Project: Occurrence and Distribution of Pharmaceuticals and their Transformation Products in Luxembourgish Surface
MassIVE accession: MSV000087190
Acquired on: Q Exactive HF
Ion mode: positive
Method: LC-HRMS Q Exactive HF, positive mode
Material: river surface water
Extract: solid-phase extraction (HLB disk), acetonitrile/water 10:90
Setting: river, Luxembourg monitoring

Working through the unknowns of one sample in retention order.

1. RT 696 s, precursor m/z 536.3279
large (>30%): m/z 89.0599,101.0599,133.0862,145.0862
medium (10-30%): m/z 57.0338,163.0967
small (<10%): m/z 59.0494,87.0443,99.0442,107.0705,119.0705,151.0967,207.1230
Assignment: C22H50NO13+; most likely C22H46O13 as [M+NH4]+. No structure assigned. Estimated probability 0.87.
Annotated peaks: 207.1230 C9H19O5+; 163.0967 C7H15O4+; 151.0967 C6H15O4+; 145.0862 C7H13O3+; 133.0862 C6H13O3+; 119.0705 C5H11O3+; 107.0705 C4H11O3+; 101.0599 C5H9O2+; 99.0442 C5H7O2+; 89.0599 C4H9O2+; 87.0443 C4H7O2+; 59.0494 C3H7O+; 57.0338 C3H5O+
Possible structures for C22H46O13 [M+NH4]+ (probability): OCCOCCOCCOCCOCC(O)COCC(O)COCCOCCOCCOCCO (in silico) (9%); OCCOCCOCCOCC(O)COCCOCCOCC(O)COCCOCCOCCO (in silico) (5%); OCCOCC(COCCO)(COCCO)COCC(COCCO)(COCCO)COCCO (3%); something else (83%)

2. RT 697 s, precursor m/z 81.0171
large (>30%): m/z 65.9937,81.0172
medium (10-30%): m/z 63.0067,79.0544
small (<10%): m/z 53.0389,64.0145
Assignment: Precursor loses H2O to 63.0067. No confident formula. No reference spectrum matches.

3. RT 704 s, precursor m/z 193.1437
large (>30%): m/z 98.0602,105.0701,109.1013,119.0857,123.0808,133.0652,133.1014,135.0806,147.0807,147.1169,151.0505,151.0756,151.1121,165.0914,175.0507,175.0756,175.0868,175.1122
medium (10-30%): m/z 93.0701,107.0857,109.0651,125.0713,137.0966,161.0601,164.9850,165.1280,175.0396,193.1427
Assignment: Ion formula C9H21O4+; adduct and structure open. This scan alone may not settle the call.

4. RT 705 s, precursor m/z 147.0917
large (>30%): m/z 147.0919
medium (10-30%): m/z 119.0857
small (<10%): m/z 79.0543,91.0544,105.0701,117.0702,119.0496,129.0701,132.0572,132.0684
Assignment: C9H11N2+; most likely C9H10N2 as [M+H]+. No structure assigned.

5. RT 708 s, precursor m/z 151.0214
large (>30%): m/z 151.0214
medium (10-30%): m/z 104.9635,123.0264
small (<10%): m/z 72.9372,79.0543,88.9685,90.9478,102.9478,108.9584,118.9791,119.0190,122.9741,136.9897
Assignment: Precursor loses CO to 123.0264. Fragments with one fitting formula: 79.0543 C6H7+. No confident formula. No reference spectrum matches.

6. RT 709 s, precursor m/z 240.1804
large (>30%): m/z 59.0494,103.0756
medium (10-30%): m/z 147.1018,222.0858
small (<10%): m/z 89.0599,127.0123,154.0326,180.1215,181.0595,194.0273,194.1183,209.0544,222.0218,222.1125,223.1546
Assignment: Tentatively Tetraglyme, COCCOCCOCCOCCOC (C10H22O5, [M+NH4]+). This scan alone may not settle the call. Estimated probability 0.57.
Annotated peaks: 223.1546 C10H23O5+ loss of NH3; 147.1018 C7H15O3+ loss of C3H11NO2; 103.0756 C5H11O2+; 89.0599 C4H9O2+; 59.0494 C3H7O+
Possible structures for C10H22O5 [M+NH4]+ (probability): Tetraglyme, COCCOCCOCCOCCOC (57%); something else (43%)

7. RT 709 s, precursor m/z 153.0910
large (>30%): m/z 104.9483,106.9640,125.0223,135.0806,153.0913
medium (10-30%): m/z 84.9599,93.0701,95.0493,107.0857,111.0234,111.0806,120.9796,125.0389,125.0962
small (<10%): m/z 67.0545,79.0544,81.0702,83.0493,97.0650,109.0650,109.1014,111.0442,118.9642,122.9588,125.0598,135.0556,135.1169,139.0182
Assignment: Ion formula C9H13O2+; adduct and structure open. Estimated probability 0.96.
Annotated peaks: 153.0913 precursor; 135.0806 C9H11O+ loss of H2O; 125.0962 C8H13O+ loss of CO; 125.0598 C7H9O2+ loss of C2H4; 111.0806 C7H11O+ loss of C2H2O; 111.0442 C6H7O2+ loss of C3H6; 109.1014 C8H13+ loss of CO2; 109.0650 C7H9O+ loss of C2H4O; 107.0857 C8H11+ loss of CH2O2; 97.0650 C6H9O+ loss of C3H4O; 95.0493 C6H7O+ loss of C3H6O; 93.0701 C7H9+ loss of C2H4O2; 83.0493 C5H7O+ loss of C4H6O; 81.0702 C6H9+ loss of C3H4O2; 79.0544 C6H7+ loss of C3H6O2; 67.0545 C5H7+ loss of C4H6O2

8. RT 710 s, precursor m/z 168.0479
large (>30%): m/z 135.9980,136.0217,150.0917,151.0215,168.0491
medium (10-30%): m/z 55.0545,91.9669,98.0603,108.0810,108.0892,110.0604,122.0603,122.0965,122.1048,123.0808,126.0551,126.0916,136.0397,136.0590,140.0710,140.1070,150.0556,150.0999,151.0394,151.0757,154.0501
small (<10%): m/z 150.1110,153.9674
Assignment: Ion formula probably C8H10NOS+.

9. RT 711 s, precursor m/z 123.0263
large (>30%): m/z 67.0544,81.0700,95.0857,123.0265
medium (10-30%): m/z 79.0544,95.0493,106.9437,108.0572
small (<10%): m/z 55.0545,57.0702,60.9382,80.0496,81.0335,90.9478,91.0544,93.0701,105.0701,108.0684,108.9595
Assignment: No confident formula. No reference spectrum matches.

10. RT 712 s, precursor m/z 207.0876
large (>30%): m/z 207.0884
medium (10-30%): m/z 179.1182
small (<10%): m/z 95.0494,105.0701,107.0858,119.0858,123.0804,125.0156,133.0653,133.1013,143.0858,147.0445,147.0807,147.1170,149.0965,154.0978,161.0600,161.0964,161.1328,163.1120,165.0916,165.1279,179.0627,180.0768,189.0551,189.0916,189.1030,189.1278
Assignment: Precursor loses HCN to 180.0768. Fragments with one fitting formula: 149.0965 C10H13O+, 143.0858 C11H11+, 133.1013 C10H13+, 105.0701 C8H9+. No confident formula. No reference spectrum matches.

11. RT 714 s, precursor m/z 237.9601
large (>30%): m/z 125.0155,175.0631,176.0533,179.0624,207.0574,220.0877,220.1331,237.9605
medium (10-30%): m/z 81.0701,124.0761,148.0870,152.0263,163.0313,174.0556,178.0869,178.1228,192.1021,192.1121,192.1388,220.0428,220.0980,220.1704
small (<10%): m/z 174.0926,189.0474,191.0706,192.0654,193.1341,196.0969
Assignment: Ion formula C7H5NNaO3S2+; adduct and structure open. This ion alone may not settle the call.

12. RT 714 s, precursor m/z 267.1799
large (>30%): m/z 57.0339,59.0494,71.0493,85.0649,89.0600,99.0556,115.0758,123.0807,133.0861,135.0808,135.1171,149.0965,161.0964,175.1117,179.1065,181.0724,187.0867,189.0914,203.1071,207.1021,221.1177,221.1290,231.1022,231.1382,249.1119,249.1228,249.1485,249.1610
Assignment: Ion formula probably C12H27O6+. This scan alone may not settle the call.

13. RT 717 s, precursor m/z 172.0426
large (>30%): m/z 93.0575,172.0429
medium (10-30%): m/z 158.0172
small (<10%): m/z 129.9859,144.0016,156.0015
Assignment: C7H10NO2S+; most likely C7H9NO2S as [M+H]+. No structure assigned. Estimated probability 0.83.
Annotated peaks: 172.0429 precursor; 93.0575 C6H7N+•
Possible structures for C7H9NO2S [M+H]+ (probability): 4-(methylsulfonyl)aniline, CS(=O)(=O)c1ccc(N)cc1 (10%); something else (90%)

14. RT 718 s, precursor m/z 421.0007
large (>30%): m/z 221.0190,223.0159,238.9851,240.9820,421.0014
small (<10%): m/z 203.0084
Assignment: Formula candidates: C13H13N2O10S2+ (100% of fragment height). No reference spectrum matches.

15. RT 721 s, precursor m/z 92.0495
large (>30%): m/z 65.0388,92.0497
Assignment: Ion formula C6H6N+; adduct and structure open. This scan alone may not settle the call. Estimated probability 0.95.
Annotated peaks: 92.0497 precursor; 65.0388 C5H5+ loss of HCN
